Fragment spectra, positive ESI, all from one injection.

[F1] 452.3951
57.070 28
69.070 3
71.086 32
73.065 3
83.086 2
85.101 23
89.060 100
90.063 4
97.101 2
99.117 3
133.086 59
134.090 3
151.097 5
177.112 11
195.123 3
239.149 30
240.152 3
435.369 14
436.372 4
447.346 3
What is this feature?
[M+NH4]+ of C24H50O6; a weak lead is CCCCCCCCCCCCCCOCCOCCOCCOCCOCCO or something close to it. Class: Organooxygen compounds. RT 295 s.
Annotated peaks: 435.369 C24H51O6+ (NH3 lost); 239.149 C10H23O6+; 151.097 C6H15O4+; 85.101 C6H13+; 71.086 C5H11+; 57.070 C4H9+
Chance of each structure for C24H50O6 [M+NH4]+: CCCCCCCCCCCCCCOCCOCCOCCOCCOCCO, p=0.55; not listed, p=0.45

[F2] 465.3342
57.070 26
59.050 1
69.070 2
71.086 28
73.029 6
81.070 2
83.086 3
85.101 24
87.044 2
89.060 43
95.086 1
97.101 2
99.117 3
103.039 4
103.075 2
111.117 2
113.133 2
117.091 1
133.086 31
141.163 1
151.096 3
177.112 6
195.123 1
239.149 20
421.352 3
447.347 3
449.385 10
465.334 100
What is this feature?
Small ions: 103.075 C5H11O2+, 103.039 C4H7O3+, 99.117 C7H15+, 89.060 C4H9O2+, 85.101 C6H13+, 83.086 C6H11+, 73.029 C3H5O2+, 71.086 C5H11+, 69.070 C5H9+, 57.070 C4H9+. Tentative formulas, best first: C24H50O6P+ 0.29. RT 295 s.

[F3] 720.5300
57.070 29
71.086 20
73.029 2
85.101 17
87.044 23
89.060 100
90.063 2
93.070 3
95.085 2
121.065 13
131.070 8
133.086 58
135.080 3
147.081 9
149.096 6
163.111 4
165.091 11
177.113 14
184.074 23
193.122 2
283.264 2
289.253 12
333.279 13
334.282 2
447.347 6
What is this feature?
Tentative composition C38H74NO11+. RT 296 s.
Annotated peaks: 333.279 C22H37O2+; 289.253 C20H33O+; 184.074 C9H12O4+•; 165.091 C10H13O2+; 149.096 C10H13O+; 147.081 C10H11O+; 131.070 C6H11O3+; 121.065 C8H9O+; 87.044 C4H7O2+; 85.101 C6H13+; 71.086 C5H11+; 57.070 C4H9+
Chance of each structure for C38H70O11 [M+NH4]+: CCCCCCCCCCCCc1ccc(OCCOCCOCCOCCOCCOCCOCCOCCOCCOCCO)cc1 (in silico), p=0.22; not listed, p=0.78

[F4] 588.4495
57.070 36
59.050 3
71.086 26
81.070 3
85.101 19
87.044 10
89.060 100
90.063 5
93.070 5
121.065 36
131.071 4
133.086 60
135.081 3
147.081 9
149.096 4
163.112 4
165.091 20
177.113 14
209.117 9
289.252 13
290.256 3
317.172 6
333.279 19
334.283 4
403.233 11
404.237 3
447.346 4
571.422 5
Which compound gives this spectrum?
[M+NH4]+ of C32H58O8; a weak lead is CCCCCCCCCCCCc1ccc(OCCOCCOCCOCCOCCOCCOCCO)cc1 or something close to it. RT 296 s.
Annotated peaks: 571.422 C32H59O8+ (NH3 lost); 403.233 C20H35O8+ (C12H27N lost); 289.252 C20H33O+; 209.117 C12H17O3+; 165.091 C10H13O2+; 147.081 C10H11O+; 121.065 C8H9O+; 93.070 C7H9+; 87.044 C4H7O2+; 85.101 C6H13+; 71.086 C5H11+; 57.070 C4H9+
Chance of each structure for C32H58O8 [M+NH4]+: CCCCCCCCCCCCc1ccc(OCCOCCOCCOCCOCCOCCOCCO)cc1, p=0.09; CCCCCCCCCCC(C)c1ccc(OCCOCCOCCOCCOCCOCCOCCO)cc1 (in silico), p=0.03; not listed, p=0.88

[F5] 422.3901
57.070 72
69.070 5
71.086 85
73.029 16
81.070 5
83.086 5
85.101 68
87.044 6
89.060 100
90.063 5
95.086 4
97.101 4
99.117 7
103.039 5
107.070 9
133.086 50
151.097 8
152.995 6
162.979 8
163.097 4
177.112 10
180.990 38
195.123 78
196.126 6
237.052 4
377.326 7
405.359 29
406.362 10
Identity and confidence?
Small ions: 107.070 C4H11O3+, 103.039 C4H7O3+, 99.117 C7H15+, 89.060 C4H9O2+, 87.044 C4H7O2+, 85.101 C6H13+, 83.086 C6H11+, 81.070 C6H9+, 73.029 C3H5O2+, 71.086 C5H11+, 69.070 C5H9+, 57.070 C4H9+. RT 296 s.

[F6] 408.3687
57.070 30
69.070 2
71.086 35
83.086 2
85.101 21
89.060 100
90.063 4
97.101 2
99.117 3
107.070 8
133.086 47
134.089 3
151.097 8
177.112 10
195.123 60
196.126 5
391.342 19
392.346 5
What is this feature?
[M+NH4]+ of C22H46O5; a weak lead is 2-[2-[2-(2-tetradecoxyethoxy)ethoxy]ethoxy]ethanol, CCCCCCCCCCCCCCOCCOCCOCCOCCO or something close to it. Class: Organooxygen compounds. RT 297 s.
Annotated peaks: 391.342 C22H47O5+ (NH3 lost); 195.123 C8H19O5+; 151.097 C6H15O4+; 107.070 C4H11O3+; 85.101 C6H13+; 71.086 C5H11+; 57.070 C4H9+
Chance of each structure for C22H46O5 [M+NH4]+: 2-[2-[2-(2-tetradecoxyethoxy)ethoxy]ethoxy]ethanol, CCCCCCCCCCCCCCOCCOCCOCCOCCO, p=0.69; not listed, p=0.31

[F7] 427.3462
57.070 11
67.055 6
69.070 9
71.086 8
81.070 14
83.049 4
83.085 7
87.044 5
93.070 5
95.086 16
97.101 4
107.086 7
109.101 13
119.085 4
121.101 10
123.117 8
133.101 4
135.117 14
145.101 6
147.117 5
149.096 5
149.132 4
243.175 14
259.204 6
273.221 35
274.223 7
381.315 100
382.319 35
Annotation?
Small ions: 147.117 C11H15+, 145.101 C11H13+, 135.117 C10H15+, 123.117 C9H15+, 121.101 C9H13+, 109.101 C8H13+, 107.086 C8H11+, 95.086 C7H11+, 93.070 C7H9+, 83.085 C6H11+, 81.070 C6H9+, 71.086 C5H11+, 69.070 C5H9+, 67.055 C5H7+, 57.070 C4H9+. RT 297 s.

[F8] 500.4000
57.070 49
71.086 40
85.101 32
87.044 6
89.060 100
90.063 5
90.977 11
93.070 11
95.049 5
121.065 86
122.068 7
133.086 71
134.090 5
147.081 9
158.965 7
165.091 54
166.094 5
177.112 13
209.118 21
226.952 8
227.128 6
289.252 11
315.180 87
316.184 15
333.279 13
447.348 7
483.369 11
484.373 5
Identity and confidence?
Small ions: 93.070 C7H9+, 89.060 C4H9O2+, 87.044 C4H7O2+, 85.101 C6H13+, 71.086 C5H11+, 57.070 C4H9+. RT 297 s.

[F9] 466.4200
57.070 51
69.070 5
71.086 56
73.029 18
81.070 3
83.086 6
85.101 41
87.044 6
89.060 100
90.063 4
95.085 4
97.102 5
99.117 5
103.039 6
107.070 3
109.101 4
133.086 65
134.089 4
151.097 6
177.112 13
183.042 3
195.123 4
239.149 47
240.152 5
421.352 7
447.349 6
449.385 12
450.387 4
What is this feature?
Small ions: 103.039 C4H7O3+, 99.117 C7H15+, 89.060 C4H9O2+, 87.044 C4H7O2+, 85.101 C6H13+, 83.086 C6H11+, 73.029 C3H5O2+, 71.086 C5H11+, 57.070 C4H9+. RT 297 s.

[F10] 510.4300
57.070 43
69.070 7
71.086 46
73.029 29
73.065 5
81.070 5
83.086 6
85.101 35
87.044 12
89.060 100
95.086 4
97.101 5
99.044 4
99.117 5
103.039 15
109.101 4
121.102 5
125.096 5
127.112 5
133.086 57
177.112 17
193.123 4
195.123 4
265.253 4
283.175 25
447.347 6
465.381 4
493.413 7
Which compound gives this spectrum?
Small ions: 133.086 C6H13O3+, 121.102 C9H13+, 103.039 C4H7O3+, 99.117 C7H15+, 97.101 C7H13+, 89.060 C4H9O2+, 87.044 C4H7O2+, 85.101 C6H13+, 83.086 C6H11+, 81.070 C6H9+, 73.029 C3H5O2+, 71.086 C5H11+, 69.070 C5H9+, 57.070 C4H9+. RT 298 s.

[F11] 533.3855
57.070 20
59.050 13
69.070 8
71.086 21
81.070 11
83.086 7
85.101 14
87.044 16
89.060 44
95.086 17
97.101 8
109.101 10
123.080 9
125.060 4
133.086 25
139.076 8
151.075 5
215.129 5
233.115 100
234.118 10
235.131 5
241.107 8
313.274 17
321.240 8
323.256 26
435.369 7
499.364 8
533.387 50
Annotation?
Small ions: 133.086 C6H13O3+, 109.101 C8H13+, 97.101 C7H13+, 95.086 C7H11+, 89.060 C4H9O2+, 87.044 C4H7O2+, 85.101 C6H13+, 83.086 C6H11+, 81.070 C6H9+, 71.086 C5H11+, 69.070 C5H9+, 59.050 C3H7O+, 57.070 C4H9+. RT 298 s.

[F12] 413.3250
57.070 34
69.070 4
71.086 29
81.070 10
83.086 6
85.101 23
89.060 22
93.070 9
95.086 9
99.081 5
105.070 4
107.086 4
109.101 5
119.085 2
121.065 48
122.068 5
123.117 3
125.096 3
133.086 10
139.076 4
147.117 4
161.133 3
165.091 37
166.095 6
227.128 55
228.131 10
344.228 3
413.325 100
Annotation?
Tentative composition C24H45O5+. This scan alone may not settle the call. RT 298 s.
Annotated peaks: 413.325 precursor; 227.128 C12H19O4+ (C12H26O lost); 165.091 C10H13O2+; 161.133 C12H17+; 147.117 C11H15+; 139.076 C8H11O2+; 125.096 C8H13O+; 123.117 C9H15+; 121.065 C8H9O+; 109.101 C8H13+; 107.086 C8H11+; 105.070 C8H9+; 99.081 C6H11O+; 95.086 C7H11+; 93.070 C7H9+; 85.101 C6H13+; 83.086 C6H11+; 81.070 C6H9+; 71.086 C5H11+; 69.070 C5H9+; 57.070 C4H9+

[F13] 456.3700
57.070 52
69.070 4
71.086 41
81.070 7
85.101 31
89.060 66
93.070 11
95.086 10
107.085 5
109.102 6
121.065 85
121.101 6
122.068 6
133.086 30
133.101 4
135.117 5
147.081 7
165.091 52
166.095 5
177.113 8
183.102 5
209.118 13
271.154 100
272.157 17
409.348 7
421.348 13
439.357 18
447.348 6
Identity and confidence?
Small ions: 133.086 C6H13O3+, 121.101 C9H13+, 121.065 C8H9O+, 109.102 C8H13+, 107.085 C8H11+, 95.086 C7H11+, 93.070 C7H9+, 89.060 C4H9O2+, 85.101 C6H13+, 81.070 C6H9+, 71.086 C5H11+, 57.070 C4H9+. RT 299 s.

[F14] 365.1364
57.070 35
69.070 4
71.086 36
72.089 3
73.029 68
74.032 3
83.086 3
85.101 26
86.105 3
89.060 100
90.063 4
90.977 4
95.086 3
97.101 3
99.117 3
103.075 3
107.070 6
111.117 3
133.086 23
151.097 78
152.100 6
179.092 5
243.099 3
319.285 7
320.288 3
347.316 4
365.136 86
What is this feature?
Likely formula C20H22O5 ([M+Na]+, ion C20H22NaO5+). Another ion of the same compound would help confirm this. RT 299 s.
Annotated peaks: 365.136 precursor; 179.092 C7H15O5+ (C13H7Na lost); 151.097 C6H15O4+; 107.070 C4H11O3+; 85.101 C6H13+; 73.029 C3H5O2+; 71.086 C5H11+; 69.070 C5H9+; 57.070 C4H9+

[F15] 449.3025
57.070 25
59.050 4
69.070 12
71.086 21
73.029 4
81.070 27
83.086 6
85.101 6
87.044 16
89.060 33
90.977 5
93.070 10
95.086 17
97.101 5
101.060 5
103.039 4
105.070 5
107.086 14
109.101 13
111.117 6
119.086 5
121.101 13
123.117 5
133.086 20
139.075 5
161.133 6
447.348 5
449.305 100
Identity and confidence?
Tentative composition C28H42NaO3+. This scan alone may not settle the call. RT 299 s.
Annotated peaks: 449.305 precursor; 161.133 C12H17+; 139.075 C8H11O2+; 123.117 C9H15+; 121.101 C9H13+; 119.086 C9H11+; 111.117 C8H15+; 109.101 C8H13+; 107.086 C8H11+; 105.070 C8H9+; 103.039 C4H7O3+; 101.060 C5H9O2+; 97.101 C7H13+; 95.086 C7H11+; 93.070 C7H9+; 87.044 C4H7O2+; 85.101 C6H13+; 83.086 C6H11+; 81.070 C6H9+; 73.029 C3H5O2+; 71.086 C5H11+; 69.070 C5H9+; 59.050 C3H7O+; 57.070 C4H9+

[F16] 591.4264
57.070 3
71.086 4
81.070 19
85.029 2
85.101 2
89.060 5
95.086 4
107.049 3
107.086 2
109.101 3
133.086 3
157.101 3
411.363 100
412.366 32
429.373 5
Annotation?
[M+H]+ of C35H58O7; a weak lead is CCC(CCC(C)C1CCC2C3C(=O)C=C4CC(OC5OC(CO)C(O)C(O)C5O)CCC4(C)C3CCC12C)C(C)C or something close to it. Class: Steroids and steroid derivatives. RT 300 s.
Annotated peaks: 429.373 C29H49O2+ (C6H10O5 lost); 411.363 C29H47O+ (C6H12O6 lost); 95.086 C7H11+; 81.070 C6H9+; 71.086 C5H11+
Chance of each structure for C35H58O7 [M+H]+: CCC(CCC(C)C1CCC2C3C(=O)C=C4CC(OC5OC(CO)C(O)C(O)C5O)CCC4(C)C3CCC12C)C(C)C, p=0.67; not listed, p=0.33

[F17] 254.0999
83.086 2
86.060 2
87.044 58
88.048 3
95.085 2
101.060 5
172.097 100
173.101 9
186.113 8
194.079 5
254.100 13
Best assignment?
Tentatively 2-[acetyl(2-acetyloxyethyl)amino]ethyl acetate, CC(=O)OCCN(CCOC(C)=O)C(C)=O (C10H17NO5, [M+Na]+). Class: Carboxylic acids and derivatives. RT 301 s.
Annotated peaks: 254.100 precursor; 194.079 C8H13NNaO3+ (C2H4O2 lost); 186.113 C9H16NO3+ (CHNaO2 lost); 172.097 C8H14NO3+ (C2H3NaO2 lost); 101.060 C5H9O2+ (C5H8NNaO3 lost); 87.044 C4H7O2+ (C6H10NNaO3 lost)
Chance of each structure for C10H17NO5 [M+Na]+: 2-[acetyl(2-acetyloxyethyl)amino]ethyl acetate, CC(=O)OCCN(CCOC(C)=O)C(C)=O, p=0.65; not listed, p=0.35

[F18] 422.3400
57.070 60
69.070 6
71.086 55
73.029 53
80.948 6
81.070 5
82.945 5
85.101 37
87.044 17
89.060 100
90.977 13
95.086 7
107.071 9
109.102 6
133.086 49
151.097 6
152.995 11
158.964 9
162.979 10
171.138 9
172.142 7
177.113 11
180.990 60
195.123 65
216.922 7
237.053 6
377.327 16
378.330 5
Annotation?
Small ions: 133.086 C6H13O3+, 109.102 C8H13+, 107.071 C4H11O3+, 95.086 C7H11+, 89.060 C4H9O2+, 87.044 C4H7O2+, 85.101 C6H13+, 81.070 C6H9+, 73.029 C3H5O2+, 71.086 C5H11+, 69.070 C5H9+, 57.070 C4H9+. RT 301 s.

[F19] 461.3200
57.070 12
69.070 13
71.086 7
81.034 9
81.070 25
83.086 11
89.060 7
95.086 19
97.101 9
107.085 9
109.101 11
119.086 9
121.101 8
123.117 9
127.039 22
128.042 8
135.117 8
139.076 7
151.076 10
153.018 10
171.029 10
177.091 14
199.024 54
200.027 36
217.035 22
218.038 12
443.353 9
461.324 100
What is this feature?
Small ions: 135.117 C10H15+, 123.117 C9H15+, 121.101 C9H13+, 119.086 C9H11+, 109.101 C8H13+, 107.085 C8H11+, 97.101 C7H13+, 95.086 C7H11+, 89.060 C4H9O2+, 83.086 C6H11+, 81.070 C6H9+, 71.086 C5H11+, 69.070 C5H9+, 57.070 C4H9+. RT 302 s.

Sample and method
Species: Homo sapiens
Instrument: Q Exactive
Extract: ethanol-water (9:1)
Time: day 14
Method: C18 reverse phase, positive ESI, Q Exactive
Material: oral cavity swab
